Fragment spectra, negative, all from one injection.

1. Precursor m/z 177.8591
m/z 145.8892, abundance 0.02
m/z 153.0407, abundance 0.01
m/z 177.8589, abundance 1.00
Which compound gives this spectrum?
Likely inorganic or metal-containing ion. This scan alone may not settle the call. Retention 1812 s. Collision energy 21.5.

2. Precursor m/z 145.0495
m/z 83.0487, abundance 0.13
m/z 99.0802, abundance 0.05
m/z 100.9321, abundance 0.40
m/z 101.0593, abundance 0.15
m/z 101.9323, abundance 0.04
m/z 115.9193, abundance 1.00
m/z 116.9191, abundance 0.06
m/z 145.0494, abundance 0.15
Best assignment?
Likely inorganic or metal-containing ion. The spectrum may be mixed. Retention 1815 s. Collision energy 21.5.

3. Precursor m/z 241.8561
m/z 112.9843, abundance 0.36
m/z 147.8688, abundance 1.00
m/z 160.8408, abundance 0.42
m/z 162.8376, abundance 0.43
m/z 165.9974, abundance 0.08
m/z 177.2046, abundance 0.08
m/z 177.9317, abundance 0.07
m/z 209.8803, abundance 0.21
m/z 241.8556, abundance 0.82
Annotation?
Likely inorganic or metal-containing ion. This scan alone may not settle the call. Retention 1810 s. Collision energy 21.5.

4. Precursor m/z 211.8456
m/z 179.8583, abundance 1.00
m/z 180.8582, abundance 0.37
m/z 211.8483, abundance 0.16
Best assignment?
Likely inorganic or metal-containing ion. The spectrum may be mixed. Retention 1811 s. Collision energy 21.5.

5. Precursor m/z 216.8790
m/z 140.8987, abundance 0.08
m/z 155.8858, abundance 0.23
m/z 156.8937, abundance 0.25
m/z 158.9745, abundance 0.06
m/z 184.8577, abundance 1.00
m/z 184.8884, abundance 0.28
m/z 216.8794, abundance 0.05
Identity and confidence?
Likely inorganic or metal-containing ion. The spectrum may be mixed. Retention 1815 s. Collision energy 21.5.

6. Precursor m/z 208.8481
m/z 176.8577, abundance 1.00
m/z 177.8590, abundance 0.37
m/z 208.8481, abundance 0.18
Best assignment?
Likely inorganic or metal-containing ion. Retention 1815 s. Collision energy 21.5.

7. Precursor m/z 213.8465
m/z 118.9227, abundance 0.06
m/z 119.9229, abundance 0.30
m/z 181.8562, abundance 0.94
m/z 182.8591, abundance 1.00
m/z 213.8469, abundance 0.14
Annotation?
Likely inorganic or metal-containing ion. Retention 1814 s. Collision energy 21.5.

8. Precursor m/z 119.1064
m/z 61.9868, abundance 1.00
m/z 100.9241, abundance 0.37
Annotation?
Likely inorganic or metal-containing ion. This scan alone may not settle the call. The spectrum may be mixed. Retention 1812 s. Collision energy 21.5.

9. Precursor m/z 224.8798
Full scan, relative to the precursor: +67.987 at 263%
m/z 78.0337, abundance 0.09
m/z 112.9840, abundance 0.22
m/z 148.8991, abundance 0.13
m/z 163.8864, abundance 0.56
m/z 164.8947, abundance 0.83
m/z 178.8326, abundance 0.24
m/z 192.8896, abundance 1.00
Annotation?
Likely inorganic or metal-containing ion. Retention 1818 s. Collision energy 21.5.

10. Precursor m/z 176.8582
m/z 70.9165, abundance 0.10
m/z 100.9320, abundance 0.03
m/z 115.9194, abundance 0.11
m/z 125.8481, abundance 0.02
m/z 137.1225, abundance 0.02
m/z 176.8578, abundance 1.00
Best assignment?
Likely inorganic or metal-containing ion. Retention 1814 s. Collision energy 21.5.

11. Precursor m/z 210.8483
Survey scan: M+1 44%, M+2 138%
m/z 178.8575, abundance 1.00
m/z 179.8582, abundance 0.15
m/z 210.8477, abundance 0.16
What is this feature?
Likely inorganic or metal-containing ion. Retention 1810 s. Collision energy 21.5.

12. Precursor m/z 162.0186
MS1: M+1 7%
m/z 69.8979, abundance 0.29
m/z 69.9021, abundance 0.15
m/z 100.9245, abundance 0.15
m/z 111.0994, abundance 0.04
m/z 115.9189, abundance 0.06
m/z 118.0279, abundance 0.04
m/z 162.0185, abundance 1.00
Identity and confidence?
Likely inorganic or metal-containing ion. Retention 1813 s. Collision energy 21.5.

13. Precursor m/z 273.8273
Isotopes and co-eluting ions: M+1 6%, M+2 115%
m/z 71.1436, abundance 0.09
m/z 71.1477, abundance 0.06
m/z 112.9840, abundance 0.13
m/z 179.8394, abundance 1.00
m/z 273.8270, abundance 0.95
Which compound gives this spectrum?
Likely inorganic or metal-containing ion. This scan alone may not settle the call. Retention 1809 s. Collision energy 21.5.

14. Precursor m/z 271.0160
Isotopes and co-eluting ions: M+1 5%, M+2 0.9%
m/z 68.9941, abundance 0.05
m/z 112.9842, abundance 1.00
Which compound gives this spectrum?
Likely inorganic or metal-containing ion. Retention 1817 s. Collision energy 21.5.

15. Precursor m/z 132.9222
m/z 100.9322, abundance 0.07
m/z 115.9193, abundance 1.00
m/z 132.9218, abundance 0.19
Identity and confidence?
Likely inorganic or metal-containing ion. This scan alone may not settle the call. Retention 1813 s. Collision energy 21.5.

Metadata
Species: Solanum lycopersicum
Instrument: Thermo Q Exactive Plus Orbitrap
Run details: method: C30 reversed phase, negative mode; strain: Moneymaker; treatment: hypoxia (48 h waterlogging); extract: isopropanol/chloroform/methanol lipid extraction; material: roots; chromatography: Reversed phase; Thermo Accucore C30 (150 x 2.1mm,2.6um)
Dataset: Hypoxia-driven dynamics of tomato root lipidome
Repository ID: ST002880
